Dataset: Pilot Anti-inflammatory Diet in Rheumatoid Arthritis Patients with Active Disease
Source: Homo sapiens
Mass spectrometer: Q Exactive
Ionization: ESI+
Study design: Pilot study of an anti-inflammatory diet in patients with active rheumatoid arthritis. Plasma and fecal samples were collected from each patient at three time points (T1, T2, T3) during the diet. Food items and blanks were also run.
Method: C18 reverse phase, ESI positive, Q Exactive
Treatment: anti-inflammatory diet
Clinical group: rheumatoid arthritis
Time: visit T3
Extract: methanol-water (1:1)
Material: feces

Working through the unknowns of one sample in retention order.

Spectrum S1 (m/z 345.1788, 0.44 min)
70.066; 272 C4H8N+ | 72.082; 311 C4H10N+ | 74.061; 40 C3H8NO+ | 84.045; 50 C4H6NO+ | 84.081; 252 C5H10N+ | 86.097; 510 C5H12N+ | 87.056; 54 C3H7N2O+ | 88.040; 36 C3H6NO2+ | 112.087; 51 C5H10N3+ | 129.103; 316 C6H13N2O+ | 133.061; 175 C4H9N2O3+ | 146.093; 62 C5H12N3O2+ | 147.077; 36 C5H11N2O3+ | 175.120; 41 C6H15N4O2+ | 185.165; 378 C10H21N2O+ | 200.092; 34 C9H14NO4+ | 213.160; 147 C11H21N2O2+ | 232.141; 71 | 253.167; 76 C12H21N4O2+ (C2H4O4 lost) | 281.162; 100 C13H21N4O3+ (CH2O2 + H2O lost) | 299.172; 323 C13H23N4O4+ (CH2O2 lost) | 345.178; 999 C14H25N4O6+ (precursor)
ID: Ion formula probably C14H25N4O6+.

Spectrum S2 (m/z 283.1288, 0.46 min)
70.066; 328 C4H8N+ | 72.081; 141 C4H10N+ | 84.045; 128 C4H6NO+ | 84.082; 259 C5H10N+ | 86.097; 142 C5H12N+ | 110.072; 279 | 112.087; 63 | 129.102; 72 C6H13N2O+ | 130.086; 68 C6H12NO2+ | 142.086; 118 C7H12NO2+ | 152.071; 99 C8H10NO2+ | 164.071; 63 C9H10NO2+ | 188.925; 80 | 195.150; 89 C11H19N2O+ (C2O4 lost) | 197.092; 999 C9H13N2O3+ (C4H6O2 lost) | 226.131; 350 C11H18N2O3+• | 238.940; 236 | 239.139; 166 | 241.082; 454 C10H13N2O5+ (C3H6 lost) | 256.951; 148 | 267.136; 114 | 270.121; 460 C12H18N2O5+•
ID: Ion formula probably C13H19N2O5+.

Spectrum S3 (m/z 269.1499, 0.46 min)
55.055; 48 C4H7+ | 60.045; 45 C2H6NO+ | 69.045; 175 C3H5N2+ | 70.066; 26 C4H8N+ | 83.050; 23 C5H7O+ | 84.081; 32 C5H10N+ | 86.097; 22 C5H12N+ | 101.060; 111 C5H9O2+ | 110.072; 214 | 120.081; 22 C8H10N+ | 129.102; 20 C6H13N2O+ | 136.076; 66 C8H10NO+ | 152.071; 26 C8H10NO2+ | 156.077; 99 | 165.055; 39 C9H9O3+ | 169.097; 278 C8H13N2O2+ | 182.081; 77 C9H12NO3+ (C4H9NO lost) | 189.007; 35 | 223.108; 33 C11H15N2O3+ (C2H6O lost) | 223.156; 23 | 251.151; 32 | 269.149; 999 C13H21N2O4+ (precursor)
ID: Ion formula probably C13H21N2O4+. This scan alone may not settle the call.

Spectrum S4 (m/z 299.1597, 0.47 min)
55.055; 41 C4H7+ | 70.066; 76 C4H8N+ | 72.081; 38 C4H10N+ | 74.061; 18 C3H8NO+ | 81.045; 64 C4H5N2+ | 83.050; 34 C5H7O+ | 83.061; 21 C4H7N2+ | 84.045; 37 C4H6NO+ | 84.081; 60 C5H10N+ | 86.097; 56 C5H12N+ | 99.056; 28 C4H7N2O+ | 101.060; 112 C5H9O2+ | 110.072; 51 | 129.102; 37 C6H13N2O+ | 136.062; 45 | 181.097; 235 C9H13N2O2+ | 182.129; 18 | 196.145; 18 | 199.108; 100 C9H15N2O3+ | 239.176; 26 | 253.156; 21 C13H21N2O3+ (CH2O2 lost) | 299.160; 999 C14H23N2O5+ (precursor)
ID: Ion formula probably C14H23N2O5+. This scan alone may not settle the call.

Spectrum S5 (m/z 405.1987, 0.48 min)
60.057; 149 | 70.066; 653 C4H8N+ | 72.082; 510 C4H10N+ | 74.061; 202 C3H8NO+ | 84.045; 253 C4H6NO+ | 84.081; 346 C5H10N+ | 86.097; 999 C5H12N+ | 102.055; 189 C4H8NO2+ | 110.072; 661 C5H8N3+ | 111.075; 133 | 112.088; 161 C5H10N3+ | 129.103; 325 C6H13N2O+ | 159.077; 219 C6H11N2O3+ | 169.134; 160 C9H17N2O+ | 173.129; 164 C8H17N2O2+ | 189.124; 166 C8H17N2O3+ | 201.124; 258 C9H17N2O3+ | 211.156; 301 C10H19N4O+ | 217.082; 172 C8H13N2O5+ | 274.187; 164 | 359.192; 612 C15H27N4O6+ (CH2O2 lost) | 387.186; 213
ID: Ion formula probably C16H29N4O8+.

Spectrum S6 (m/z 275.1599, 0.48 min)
55.055; 49 C4H7+ | 60.045; 23 C2H6NO+ | 70.066; 73 C4H8N+ | 72.082; 46 C4H10N+ | 84.045; 58 C4H6NO+ | 84.081; 203 C5H10N+ | 86.097; 55 C5H12N+ | 100.076; 77 C5H10NO+ | 101.060; 265 C5H9O2+ | 110.072; 29 | 112.076; 201 C6H10NO+ | 116.071; 29 C5H10NO2+ | 118.087; 56 C5H12NO2+ | 125.071; 26 C6H9N2O+ | 129.102; 94 C6H13N2O+ | 130.086; 96 C6H12NO2+ | 140.071; 307 C7H10NO2+ | 144.102; 57 C7H14NO2+ | 147.113; 26 C6H15N2O2+ | 175.108; 51 C7H15N2O3+ | 229.155; 67 C11H21N2O3+ (CH2O2 lost) | 275.161; 999 C12H23N2O5+ (precursor)
ID: C12H23N2O5+; most likely C12H22N2O5 as [M+H]+. No structure assigned. Class: Carboxylic acids and derivatives.
Candidates for C12H22N2O5 [M+H]+, with the chance of each: 0.19 CC(C)C(NCC(=O)NC(C(=O)O)C(C)C)C(=O)O | 0.81 none of these

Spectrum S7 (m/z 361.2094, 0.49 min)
70.066; 120 C4H8N+ | 72.082; 156 C4H10N+ | 74.061; 125 C3H8NO+ | 84.045; 157 C4H6NO+ | 84.082; 267 C5H10N+ | 86.097; 999 C5H12N+ | 102.055; 84 C4H8NO2+ | 120.066; 251 C4H10NO3+ | 129.066; 95 C5H9N2O2+ | 129.103; 367 C6H13N2O+ | 147.077; 94 C5H11N2O3+ | 155.118; 130 C8H15N2O+ | 157.134; 194 C8H17N2O+ | 183.113; 164 C9H15N2O2+ | 185.129; 121 C9H17N2O2+ | 187.144; 103 C9H19N2O2+ | 196.145; 201 C10H18N3O+ | 197.129; 158 C10H17N2O2+ | 200.140; 410 C9H18N3O2+ | 201.125; 87 C9H17N2O3+ | 214.155; 102 C10H20N3O2+ | 343.198; 93 C15H27N4O5+ (H2O lost)
ID: [M+H]+ of C15H28N4O6; a weak lead is Gln-Leu-Thr, CC(C)CC(NC(=O)C(N)CCC(N)=O)C(=O)NC(C(=O)O)C(C)O or something close to it.

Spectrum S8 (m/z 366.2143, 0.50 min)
56.050; 44 C3H6N+ | 70.066; 800 C4H8N+ | 72.081; 89 C4H10N+ | 84.045; 55 C4H6NO+ | 84.082; 102 C5H10N+ | 86.097; 142 C5H12N+ | 110.072; 999 C5H8N3+ | 129.103; 103 C6H13N2O+ | 136.076; 53 C8H10NO+ | 138.067; 42 C6H8N3O+ | 156.077; 52 C6H10N3O2+ | 178.134; 40 C10H16N3+ | 183.150; 44 C10H19N2O+ | 189.087; 36 | 223.156; 135 C11H19N4O+ | 229.155; 602 C11H21N2O3+ | 235.119; 362 C11H15N4O2+ | 251.150; 82 C12H19N4O2+ | 302.198; 41 C16H24N5O+ (CH2O2 + H2O lost) | 330.193; 417 C17H24N5O2+ (2 H2O lost) | 348.203; 288 C17H26N5O3+ (H2O lost) | 366.214; 149 C17H28N5O4+ (precursor)
ID: C17H28N5O4+; most likely C17H27N5O4 as [M+H]+. No structure assigned.
Candidates for C17H27N5O4 [M+H]+, with the chance of each: 0.28 CC(C)CC(NC(=O)C1CCCN1C(=O)C(N)Cc1cnc[nH]1)C(=O)O | 0.17 CCC(C)C(NC(=O)C1CCCN1C(=O)C(N)Cc1cnc[nH]1)C(=O)O | 0.55 none of these

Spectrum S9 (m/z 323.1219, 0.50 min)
60.056; 18 | 70.066; 128 C4H8N+ | 72.082; 66 C4H10N+ | 74.061; 25 C3H8NO+ | 84.045; 51 C4H6NO+ | 84.081; 163 C5H10N+ | 86.097; 119 C5H12N+ | 88.040; 17 C3H6NO2+ | 102.056; 19 C4H8NO2+ | 110.072; 44 | 116.071; 46 C5H10NO2+ | 120.081; 38 C8H10N+ | 129.102; 73 C6H13N2O+ | 130.087; 79 C6H12NO2+ | 136.076; 20 C8H10NO+ | 144.081; 26 C10H10N+ | 147.113; 21 C6H15N2O2+ | 175.119; 23 | 226.068; 74 C8H13NNaO5+ (C5H7NO lost) | 227.102; 17 C8H16N2NaO4+ (C5H4O2 lost) | 305.112; 16 C13H18N2NaO5+ (H2O lost) | 323.122; 999 C13H20N2NaO6+ (precursor)
ID: Ion formula probably C13H20N2NaO6+. Another ion of the same compound would help confirm this.

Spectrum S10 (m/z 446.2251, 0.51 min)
70.066; 207 C4H8N+ | 72.082; 303 C4H10N+ | 84.045; 136 C4H6NO+ | 84.081; 450 C5H10N+ | 86.097; 713 C5H12N+ | 101.072; 77 C4H9N2O+ | 102.056; 100 C4H8NO2+ | 110.072; 68 C5H8N3+ | 129.103; 999 C6H13N2O+ | 130.051; 103 C5H8NO3+ | 133.061; 215 C4H9N2O3+ | 143.119; 71 C7H15N2O+ | 147.077; 194 C5H11N2O3+ | 147.114; 136 C6H15N2O2+ | 159.077; 75 C6H11N2O3+ | 197.130; 73 | 200.104; 75 C8H14N3O3+ | 201.088; 143 C8H13N2O4+ | 201.125; 159 C9H17N2O3+ | 218.150; 62 C9H20N3O3+ | 229.118; 86 | 246.144; 72
ID: C18H32N5O8+; most likely C18H31N5O8 as [M+H]+. No structure assigned.

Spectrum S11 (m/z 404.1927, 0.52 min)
70.066; 53 C4H8N+ | 72.082; 47 C4H10N+ | 74.061; 36 | 83.061; 30 | 84.045; 27 | 84.081; 49 C5H10N+ | 86.097; 91 C5H12N+ | 110.072; 999 C5H8N3+ | 129.103; 50 C6H13N2O+ | 156.077; 23 | 166.098; 103 C8H12N3O+ | 193.109; 29 | 194.093; 22 | 195.088; 69 C8H11N4O2+ | 200.140; 25 | 211.119; 30 | 239.114; 147 C10H15N4O3+ | 267.134; 50 C13H19N2O4+ | 386.183; 151 C19H24N5O4+ (H2O lost) | 404.197; 87 C19H26N5O5+ (precursor)
ID: [M+H]+ of C19H25N5O5; probably CC(O)C(NC(=O)C(N)Cc1cnc[nH]1)C(=O)NC(Cc1ccccc1)C(=O)O or a near isomer. Class: Polypeptides.
Candidates for C19H25N5O5 [M+H]+, with the chance of each: 0.73 CC(O)C(NC(=O)C(N)Cc1cnc[nH]1)C(=O)NC(Cc1ccccc1)C(=O)O | 0.27 none of these

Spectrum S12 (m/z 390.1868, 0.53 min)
56.050; 46 C3H6N+ | 70.066; 98 C4H8N+ | 72.082; 55 C4H10N+ | 84.045; 417 C4H6NO+ | 84.081; 138 C5H10N+ | 86.097; 901 C5H12N+ | 102.056; 424 C4H8NO2+ | 110.072; 93 C5H8N3+ | 112.076; 57 C6H10NO+ | 129.066; 171 C5H9N2O2+ | 129.103; 187 C6H13N2O+ | 130.050; 281 C5H8NO3+ | 136.076; 39 | 141.066; 56 C6H9N2O2+ | 148.061; 999 C5H10NO4+ | 170.118; 65 C9H16NO2+ | 197.129; 682 C10H17N2O2+ | 215.140; 654 C10H19N2O3+ | 215.160; 54 | 225.123; 173 | 243.134; 159 C11H19N2O4+ | 259.093; 41 C10H15N2O6+
ID: [M+H]+ of C16H27N3O8; a weak lead is Glu-Leu-Glu, CC(C)CC(NC(=O)C(N)CCC(=O)O)C(=O)NC(CCC(=O)O)C(=O)O or something close to it. Class: Polypeptides.
Candidates for C16H27N3O8 [M+H]+, with the chance of each: 0.62 Glu-Leu-Glu, CC(C)CC(NC(=O)C(N)CCC(=O)O)C(=O)NC(CCC(=O)O)C(=O)O | 0.04 Glu-Ile-Glu, CCC(C)C(NC(=O)C(N)CCC(=O)O)C(=O)NC(CCC(=O)O)C(=O)O | 0.34 none of these

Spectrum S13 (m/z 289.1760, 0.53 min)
60.045; 31 | 70.066; 72 C4H8N+ | 72.081; 43 C4H10N+ | 84.045; 33 | 84.081; 95 C5H10N+ | 86.097; 67 C5H12N+ | 98.097; 94 C6H12N+ | 101.060; 71 C5H9O2+ | 110.072; 47 | 121.065; 39 | 126.092; 436 C7H12NO+ | 129.103; 66 C6H13N2O+ | 130.087; 39 | 144.102; 999 C7H14NO2+ | 154.087; 476 C8H12NO2+ | 225.102; 24 | 289.176; 354 C13H25N2O5+ (precursor)
ID: Ion formula probably C13H25N2O5+.

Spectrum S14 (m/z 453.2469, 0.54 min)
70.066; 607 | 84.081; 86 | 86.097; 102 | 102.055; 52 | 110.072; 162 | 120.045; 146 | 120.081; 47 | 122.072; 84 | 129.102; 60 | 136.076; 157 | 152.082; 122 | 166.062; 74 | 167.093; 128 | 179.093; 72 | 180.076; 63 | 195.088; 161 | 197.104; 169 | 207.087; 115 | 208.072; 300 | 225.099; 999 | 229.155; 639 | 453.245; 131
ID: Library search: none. No formula scored well. Fragments with one fitting formula: 167.093 C7H11N4O+, 152.082 C7H10N3O+, 136.076 C8H10NO+, 122.072 C6H8N3+, 110.072 C5H8N3+, 102.055 C4H8NO2+, 86.097 C5H12N+, 84.081 C5H10N+, 70.066 C4H8N+.

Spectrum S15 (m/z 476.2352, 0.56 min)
69.981; 43 | 70.066; 183 C4H8N+ | 72.082; 143 C4H10N+ | 84.045; 63 C4H6NO+ | 84.082; 111 C5H10N+ | 86.097; 999 C5H12N+ | 102.056; 53 C4H8NO2+ | 110.072; 125 C5H8N3+ | 129.103; 235 C6H13N2O+ | 143.118; 72 C7H15N2O+ | 147.078; 48 | 148.061; 116 C5H10NO4+ | 159.077; 246 C6H11N2O3+ | 185.129; 80 C9H17N2O2+ | 187.072; 236 C7H11N2O4+ | 199.071; 61 C8H11N2O4+ | 201.124; 93 C9H17N2O3+ | 215.139; 50 | 244.095; 82 | 272.162; 74 C12H22N3O4+ | 300.157; 157 C13H22N3O5+
ID: Ion formula probably C19H34N5O9+.

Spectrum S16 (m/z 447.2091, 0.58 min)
70.066; 61 C4H8N+ | 72.082; 252 C4H10N+ | 84.045; 63 C4H6NO+ | 84.081; 75 C5H10N+ | 86.097; 427 C5H12N+ | 102.056; 79 C4H8NO2+ | 129.103; 76 C6H13N2O+ | 132.065; 54 C5H10NO3+ | 148.061; 65 C5H10NO4+ | 173.092; 55 C7H13N2O3+ | 185.165; 45 C10H21N2O+ | 187.109; 38 C8H15N2O3+ | 201.087; 78 C8H13N2O4+ | 201.123; 67 C9H17N2O3+ | 219.135; 47 C9H19N2O4+ | 229.119; 60 C10H17N2O4+ | 247.130; 46 C10H19N2O5+ | 293.159; 40 | 357.177; 102 C15H25N4O6+ (C3H6O3 lost) | 384.653; 40 | 401.203; 102 C17H29N4O7+ (CH2O2 lost) | 447.209; 999 C18H31N4O9+ (precursor)
ID: Ion formula probably C18H31N4O9+.

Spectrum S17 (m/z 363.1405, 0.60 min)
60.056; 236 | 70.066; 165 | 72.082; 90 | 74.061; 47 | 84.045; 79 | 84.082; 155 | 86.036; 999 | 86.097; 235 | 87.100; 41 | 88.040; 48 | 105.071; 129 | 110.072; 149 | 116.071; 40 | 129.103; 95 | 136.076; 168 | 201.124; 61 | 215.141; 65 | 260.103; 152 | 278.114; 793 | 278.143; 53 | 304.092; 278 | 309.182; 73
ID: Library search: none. No formula scored well. Fragments with one fitting formula: 136.076 C8H10NO+, 129.103 C6H13N2O+, 105.071 C8H9+, 86.097 C5H12N+, 84.082 C5H10N+, 84.045 C4H6NO+, 70.066 C4H8N+.

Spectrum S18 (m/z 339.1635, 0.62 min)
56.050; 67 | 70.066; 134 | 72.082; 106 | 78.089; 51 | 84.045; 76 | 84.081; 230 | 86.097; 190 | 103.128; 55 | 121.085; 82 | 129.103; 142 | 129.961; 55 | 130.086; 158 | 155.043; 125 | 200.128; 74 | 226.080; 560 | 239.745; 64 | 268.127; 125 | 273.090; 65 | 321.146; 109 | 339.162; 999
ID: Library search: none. No formula scored well. Fragments with one fitting formula: 130.086 C6H12NO2+, 129.103 C6H13N2O+, 86.097 C5H12N+, 84.081 C5H10N+, 84.045 C4H6NO+, 72.082 C4H10N+, 70.066 C4H8N+.

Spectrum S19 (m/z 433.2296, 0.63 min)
50.067; 44 | 52.921; 47 | 70.066; 86 C4H8N+ | 72.082; 317 C4H10N+ | 74.061; 70 C3H8NO+ | 84.045; 95 C4H6NO+ | 84.082; 74 C5H10N+ | 86.097; 999 C5H12N+ | 102.056; 110 C4H8NO2+ | 110.072; 115 C5H8N3+ | 120.066; 91 C4H10NO3+ | 173.093; 102 C7H13N2O3+ | 184.038; 56 | 201.087; 104 C8H13N2O4+ | 201.124; 115 C9H17N2O3+ | 334.159; 78 | 346.142; 62 | 423.081; 68
ID: C18H33N4O8+; most likely C18H32N4O8 as [M+H]+. No structure assigned. This scan alone may not settle the call.

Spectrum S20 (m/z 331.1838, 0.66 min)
70.066; 77 C4H8N+ | 72.082; 253 C4H10N+ | 84.045; 41 C4H6NO+ | 84.082; 96 C5H10N+ | 86.097; 247 C5H12N+ | 88.040; 40 C3H6NO2+ | 120.081; 39 C8H10N+ | 127.088; 45 C6H11N2O+ | 129.102; 114 C6H13N2O+ | 132.103; 40 C6H14NO2+ | 141.103; 64 C7H13N2O+ | 154.098; 52 | 157.135; 76 C8H17N2O+ | 169.098; 90 C8H13N2O2+ | 186.124; 349 | 214.119; 66 | 221.165; 57 C13H21N2O+ | 239.175; 78 C13H23N2O2+ (C2H4O4 lost) | 267.171; 52 C14H23N2O3+ (CH2O2 + H2O lost) | 285.181; 459 C14H25N2O4+ (CH2O2 lost) | 313.186; 73 | 331.187; 999 C15H27N2O6+ (precursor)
ID: Ion formula probably C15H27N2O6+.

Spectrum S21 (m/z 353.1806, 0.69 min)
72.082; 160 C4H10N+ | 84.045; 120 C4H6NO+ | 84.082; 205 C5H10N+ | 86.097; 161 C5H12N+ | 89.052; 61 | 116.071; 67 C5H10NO2+ | 120.081; 110 C8H10N+ | 121.085; 71 | 129.103; 151 C6H13N2O+ | 136.077; 138 C8H10NO+ | 146.819; 70 | 155.044; 183 C4H8N2NaO3+ | 158.021; 63 C4H4N3O4+ | 240.096; 263 C8H15N3NaO4+ | 254.112; 456 C9H17N3NaO4+ (C5H9NO lost) | 304.300; 68 | 310.079; 115 | 353.180; 999 C14H26N4NaO5+ (precursor)
ID: C14H26N4NaO5+; most likely C14H26N4O5 as [M+Na]+. No structure assigned. Another ion of the same compound would help confirm this.

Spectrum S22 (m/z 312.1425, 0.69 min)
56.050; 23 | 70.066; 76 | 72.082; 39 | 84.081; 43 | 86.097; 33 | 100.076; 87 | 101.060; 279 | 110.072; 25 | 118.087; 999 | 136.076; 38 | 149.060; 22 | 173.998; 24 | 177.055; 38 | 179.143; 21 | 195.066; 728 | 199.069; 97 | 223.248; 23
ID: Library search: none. No formula scored well. Fragments with one fitting formula: 118.087 C5H12NO2+, 101.060 C5H9O2+, 100.076 C5H10NO+, 70.066 C4H8N+.
